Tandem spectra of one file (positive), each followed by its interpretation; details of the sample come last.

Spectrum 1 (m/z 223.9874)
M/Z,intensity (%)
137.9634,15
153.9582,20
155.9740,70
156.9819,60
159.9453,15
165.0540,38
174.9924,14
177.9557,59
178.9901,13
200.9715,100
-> Likely inorganic or metal-containing ion. It comes off at 16.3 min.

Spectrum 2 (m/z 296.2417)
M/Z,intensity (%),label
57.0339,4,C3H5O+
59.0497,100,C3H7O+
89.0598,3,
117.0908,50,C6H13O2+
251.1842,15,C12H27O5+ (C2H7N lost)
-> Likely formula C14H30O5 ([M+NH4]+, ion C14H34NO5+). It comes off at 16.3 min.
Chance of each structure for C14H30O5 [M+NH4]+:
  CCOCC(C)OCC(C)OCC(C)OCC(C)O: 0.27
  2-[2-[2-(2-ethoxypropoxy)propoxy]propoxy]propan-1-ol, CCOC(C)COC(C)COC(C)COC(C)CO: 0.08
  CCOCCCOCCCOCCCOCCCO (in silico): 0.03
  not listed: 0.62

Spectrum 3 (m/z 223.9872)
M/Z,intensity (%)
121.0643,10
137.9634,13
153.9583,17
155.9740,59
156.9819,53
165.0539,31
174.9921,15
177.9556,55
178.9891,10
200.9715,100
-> Likely inorganic or metal-containing ion. It comes off at 16.4 min.

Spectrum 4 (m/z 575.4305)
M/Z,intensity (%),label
57.0704,52,C4H9+
67.0546,38,C5H7+
69.0702,68,C5H9+
81.0701,80,C6H9+
83.0857,93,C6H11+
95.0856,100,C7H11+
97.1011,78,C7H13+
109.1010,93,C8H13+
111.1166,39,C8H15+
123.1164,51,C9H15+
-> Tentative composition C32H63O6S+. This ion alone may not settle the call. It comes off at 16.5 min.

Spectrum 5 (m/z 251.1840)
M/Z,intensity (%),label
57.0340,7,C3H5O+
57.0703,2,
59.0497,86,C3H7O+
89.0597,14,C4H9O2+
98.9841,100,
99.0803,2,
117.0907,10,C6H13O2+
133.0858,1,
139.0422,1,
204.9283,1,
-> The ion is C12H27O5+. It comes off at 16.5 min.

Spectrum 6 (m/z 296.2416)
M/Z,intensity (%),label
59.0497,100,C3H7O+
67.8864,5,
74.9754,2,
89.0596,3,
117.0908,41,C6H13O2+
175.1322,9,
204.0008,2,
204.0213,3,
251.1841,17,C12H27O5+ (C2H7N lost)
-> Likely formula C14H30O5 ([M+NH4]+, ion C14H34NO5+). It comes off at 16.7 min.
Chance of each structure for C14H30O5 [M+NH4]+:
  CCOCC(C)OCC(C)OCC(C)OCC(C)O: 0.27
  2-[2-[2-(2-ethoxypropoxy)propoxy]propoxy]propan-1-ol, CCOC(C)COC(C)COC(C)COC(C)CO: 0.08
  CCOCCCOCCCOCCCOCCCO (in silico): 0.03
  not listed: 0.62

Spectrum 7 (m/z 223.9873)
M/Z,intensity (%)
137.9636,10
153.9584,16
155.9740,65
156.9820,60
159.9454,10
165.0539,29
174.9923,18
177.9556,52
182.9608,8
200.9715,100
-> Likely inorganic or metal-containing ion. It comes off at 16.8 min.

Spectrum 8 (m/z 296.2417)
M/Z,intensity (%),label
57.0706,5,C4H9+
59.0497,100,C3H7O+
67.8896,7,
117.0908,39,C6H13O2+
133.0649,6,
149.0228,5,
150.0262,12,
175.1326,5,
251.1853,12,C12H27O5+ (C2H7N lost)
286.8856,3,
-> Tentative composition C14H34NO5+. It comes off at 16.9 min.
Chance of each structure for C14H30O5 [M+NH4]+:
  CCOCC(C)OCC(C)OCC(C)OCC(C)O: 0.27
  2-[2-[2-(2-ethoxypropoxy)propoxy]propoxy]propan-1-ol, CCOC(C)COC(C)COC(C)COC(C)CO: 0.08
  CCOCCCOCCCOCCCOCCCO (in silico): 0.03
  not listed: 0.62

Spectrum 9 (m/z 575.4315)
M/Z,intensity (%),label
57.0704,60,C4H9+
67.0547,40,C5H7+
69.0704,79,C5H9+
71.0859,42,C5H11+
81.0702,80,C6H9+
83.0858,92,C6H11+
95.0856,100,C7H11+
97.1012,81,C7H13+
109.1011,85,C8H13+
123.1165,53,C9H15+
-> Tentative composition C32H63O6S+. This ion alone may not settle the call. It comes off at 16.9 min.

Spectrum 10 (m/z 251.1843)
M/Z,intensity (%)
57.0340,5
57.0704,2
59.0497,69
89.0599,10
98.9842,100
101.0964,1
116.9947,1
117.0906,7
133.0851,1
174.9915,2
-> The ion is C12H27O5+. Much of the strong signal is not assigned to this ion. It comes off at 16.9 min.

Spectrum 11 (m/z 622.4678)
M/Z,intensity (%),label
66.9990,21,
124.0062,28,C2H6NO3S+
184.0734,17,C9H12O4+•
250.2518,25,C17H32N+
279.1580,5,C16H23O4+
332.2248,96,C17H34NO3S+
350.2344,100,C17H36NO4S+
368.2480,7,
568.4327,8,
604.4523,7,
-> Tentative composition C33H68NO7S+. This ion alone may not settle the call. It comes off at 17.0 min.

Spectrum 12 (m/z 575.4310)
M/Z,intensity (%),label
57.0704,51,C4H9+
67.0547,34,C5H7+
69.0703,88,C5H9+
81.0702,83,C6H9+
83.0858,88,C6H11+
95.0857,100,C7H11+
97.1013,71,C7H13+
109.1012,85,C8H13+
111.1167,39,C8H15+
123.1166,42,C9H15+
-> Tentative composition C32H63O6S+. This ion alone may not settle the call. It comes off at 17.0 min.

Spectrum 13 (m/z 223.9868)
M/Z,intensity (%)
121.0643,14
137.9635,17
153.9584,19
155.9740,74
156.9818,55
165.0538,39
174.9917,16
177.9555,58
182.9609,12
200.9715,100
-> Likely inorganic or metal-containing ion. It comes off at 17.1 min.

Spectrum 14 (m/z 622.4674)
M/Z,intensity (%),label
83.0854,5,C6H11+
124.0063,26,C2H6NO3S+
152.0365,6,C4H10NO3S+
184.0725,6,
250.2515,18,C17H32N+
332.2237,91,C17H34NO3S+
350.2338,100,C17H36NO4S+
368.2465,14,C17H38NO5S+
568.4306,6,
586.4371,5,
-> Tentative composition C33H68NO7S+. This ion alone may not settle the call. It comes off at 17.2 min.

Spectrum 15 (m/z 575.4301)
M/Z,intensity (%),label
57.0704,52,C4H9+
67.0546,34,C5H7+
69.0702,74,C5H9+
81.0701,86,C6H9+
83.0857,85,C6H11+
95.0855,100,C7H11+
97.1011,82,C7H13+
109.1010,96,C8H13+
111.1167,34,C8H15+
123.1165,53,C9H15+
-> Tentative composition C32H63O6S+. This ion alone may not settle the call. It comes off at 17.4 min.

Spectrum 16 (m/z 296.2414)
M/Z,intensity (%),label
59.0497,100,C3H7O+
89.0600,4,C4H9O2+
117.0907,29,C6H13O2+
158.9086,4,
175.1322,4,
251.1841,21,C12H27O5+ (C2H7N lost)
290.0139,4,
-> Likely formula C14H30O5 ([M+NH4]+, ion C14H34NO5+). It comes off at 17.4 min.
Chance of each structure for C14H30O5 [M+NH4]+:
  CCOCC(C)OCC(C)OCC(C)OCC(C)O: 0.27
  2-[2-[2-(2-ethoxypropoxy)propoxy]propoxy]propan-1-ol, CCOC(C)COC(C)COC(C)COC(C)CO: 0.08
  CCOCCCOCCCOCCCOCCCO (in silico): 0.03
  not listed: 0.62

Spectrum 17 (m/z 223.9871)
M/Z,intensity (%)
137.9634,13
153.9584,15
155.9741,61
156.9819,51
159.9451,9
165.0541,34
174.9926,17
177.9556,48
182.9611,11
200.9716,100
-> Likely inorganic or metal-containing ion. It comes off at 17.5 min.

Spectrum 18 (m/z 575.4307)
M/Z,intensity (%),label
57.0704,55,C4H9+
67.0547,38,C5H7+
69.0703,81,C5H9+
71.0859,36,C5H11+
81.0701,82,C6H9+
83.0858,87,C6H11+
95.0856,100,C7H11+
97.1012,68,C7H13+
109.1010,85,C8H13+
123.1166,50,C9H15+
-> Tentative composition C32H63O6S+. This ion alone may not settle the call. It comes off at 17.6 min.

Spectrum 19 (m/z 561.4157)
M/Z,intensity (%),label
57.0705,51,C4H9+
67.0546,40,C5H7+
69.0703,79,C5H9+
81.0701,86,C6H9+
83.0856,71,C6H11+
95.0856,100,C7H11+
97.1012,62,C7H13+
109.1012,97,C8H13+
111.1167,44,C8H15+
123.1165,38,C9H15+
-> Tentative composition C31H61O6S+. This ion alone may not settle the call. It comes off at 17.6 min.

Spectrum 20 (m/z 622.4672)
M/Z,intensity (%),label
124.0062,28,C2H6NO3S+
154.0165,5,C3H8NO4S+
184.0729,20,C9H12O4+•
250.2520,18,C17H32N+
332.2239,92,C17H34NO3S+
332.2617,5,C18H38NO2S+
350.2343,100,C17H36NO4S+
368.2460,5,C17H38NO5S+
568.4318,12,
586.4468,6,C33H64NO5S+ (2 H2O lost)
-> Tentative composition C33H68NO7S+. This ion alone may not settle the call. It comes off at 17.6 min.

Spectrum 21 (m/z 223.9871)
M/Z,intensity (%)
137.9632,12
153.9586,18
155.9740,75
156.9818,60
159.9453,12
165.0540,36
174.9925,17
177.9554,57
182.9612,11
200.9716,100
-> Likely inorganic or metal-containing ion. It comes off at 17.7 min.

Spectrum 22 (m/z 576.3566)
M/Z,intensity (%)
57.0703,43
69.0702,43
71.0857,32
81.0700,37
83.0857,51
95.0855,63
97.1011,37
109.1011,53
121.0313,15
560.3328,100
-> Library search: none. Formula: undetermined. Small ions: 109.1011 C8H13+, 97.1011 C7H13+, 95.0855 C7H11+, 83.0857 C6H11+, 81.0700 C6H9+, 71.0857 C5H11+, 69.0702 C5H9+, 57.0703 C4H9+. It comes off at 17.8 min.

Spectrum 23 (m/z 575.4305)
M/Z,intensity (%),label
57.0704,57,C4H9+
67.0545,41,C5H7+
69.0702,77,C5H9+
71.0858,36,C5H11+
81.0701,79,C6H9+
83.0857,94,C6H11+
95.0855,100,C7H11+
97.1011,85,C7H13+
109.1009,88,C8H13+
123.1163,50,C9H15+
-> Tentative composition C32H63O6S+. This ion alone may not settle the call. It comes off at 17.8 min.

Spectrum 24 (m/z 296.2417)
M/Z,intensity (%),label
59.0497,100,C3H7O+
117.0908,28,C6H13O2+
185.8037,6,
251.1862,7,
-> Likely formula C14H30O5 ([M+NH4]+, ion C14H34NO5+). It comes off at 17.9 min.
Chance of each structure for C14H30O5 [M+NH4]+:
  CCOCC(C)OCC(C)OCC(C)OCC(C)O: 0.27
  2-[2-[2-(2-ethoxypropoxy)propoxy]propoxy]propan-1-ol, CCOC(C)COC(C)COC(C)COC(C)CO: 0.08
  CCOCCCOCCCOCCCOCCCO (in silico): 0.03
  not listed: 0.62

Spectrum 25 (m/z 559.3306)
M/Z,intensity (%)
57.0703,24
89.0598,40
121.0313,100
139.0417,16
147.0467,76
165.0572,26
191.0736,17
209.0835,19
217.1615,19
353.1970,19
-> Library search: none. Formula: undetermined. Small ions: 89.0598 C4H9O2+, 57.0703 C4H9+. Commonly read as 89.0598 (polyethylene glycol unit), though other structures fit. It comes off at 18.0 min.

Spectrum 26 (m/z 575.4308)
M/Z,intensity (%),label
57.0704,51,C4H9+
69.0702,82,C5H9+
71.0860,33,C5H11+
81.0701,89,C6H9+
83.0857,85,C6H11+
95.0856,100,C7H11+
97.1012,70,C7H13+
109.1009,78,C8H13+
111.1168,41,C8H15+
123.1165,53,C9H15+
-> Tentative composition C32H63O6S+. This ion alone may not settle the call. It comes off at 18.0 min.

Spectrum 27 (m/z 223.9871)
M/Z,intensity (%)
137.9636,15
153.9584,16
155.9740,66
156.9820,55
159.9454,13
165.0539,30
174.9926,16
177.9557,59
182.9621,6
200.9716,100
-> Likely inorganic or metal-containing ion. It comes off at 18.0 min.

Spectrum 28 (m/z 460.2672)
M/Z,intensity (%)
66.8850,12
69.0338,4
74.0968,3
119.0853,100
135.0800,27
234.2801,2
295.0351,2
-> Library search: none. Candidate ion formulas, none certain: C26H38NO6+ 0.67. Under C26H38NO6+: main product ions: 135.0800 C9H11O+, 119.0853 C9H11+. It comes off at 18.1 min.

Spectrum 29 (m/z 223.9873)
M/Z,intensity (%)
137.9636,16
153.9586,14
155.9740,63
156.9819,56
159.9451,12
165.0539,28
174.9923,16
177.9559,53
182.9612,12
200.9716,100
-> Likely inorganic or metal-containing ion. It comes off at 18.2 min.

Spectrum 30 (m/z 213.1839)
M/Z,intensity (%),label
57.0340,41,C3H5O+
69.0702,29,C5H9+
71.0495,51,C4H7O+
81.0701,41,C6H9+
85.0649,40,C5H9O+
95.0855,57,C7H11+
109.1010,29,C8H13+
123.1165,29,C9H15+ (C4H10O2 lost)
177.1628,28,C13H21+ (2 H2O lost)
213.1834,100,C13H25O2+ precursor
-> Likely formula C13H24O2 ([M+H]+, ion C13H25O2+). It comes off at 18.2 min.
Chance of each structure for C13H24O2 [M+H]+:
  CCCCC(=O)CCCCCCC(C)=O (in silico): 0.07
  not listed: 0.93

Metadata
Organism or sample type: Erythrobacter aquimaris
Mass spectrometer: Q Exactive Plus
Preparation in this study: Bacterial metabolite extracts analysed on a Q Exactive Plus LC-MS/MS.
Material: bacterial metabolite extract
Setting: Wadden Sea isolate
Dataset: microbeMASST submission MPI Bremen
Keywords: Bacteria, Metabolite extract
